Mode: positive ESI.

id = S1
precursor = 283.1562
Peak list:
91.0514,336
105.0659,460
107.0824,283
109.0635,351 = C7H9O+ (C8H14O4 lost)
123.0778,369
131.0840,327 = C10H11+ (C5H12O5 lost)
147.0806,246 = C10H11O+ (C5H12O4 lost)
151.0763,310 = C9H11O2+ (C6H12O3 lost)
153.0540,999 = C8H9O3+ (C7H14O2 lost)
221.1554,534 = C14H21O2+ (CH2O3 lost)
ID: Ion C15H23O5+, likely [M+H]+ of C15H22O5; structure open. Retention time: 2.1 min.

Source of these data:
Species: Streptomyces sp. QL37
Acquired on: microTOF LC
Preparation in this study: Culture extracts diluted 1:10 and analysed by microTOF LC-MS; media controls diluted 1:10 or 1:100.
Study design: Extracts of Streptomyces sp. QL37 wild type, lug gene mutants and strains with lug genes expressed from an ermE promoter were grown on MM and R5 media and analysed alongside media controls and a lugdunomycin standard. The design tests the role of lug genes in lugdunomycin production.
Genotype: overexpression of lugOIV under ermE promoter
Medium: minimal medium (MM)
Data set: Streptomyces species QL37 standards
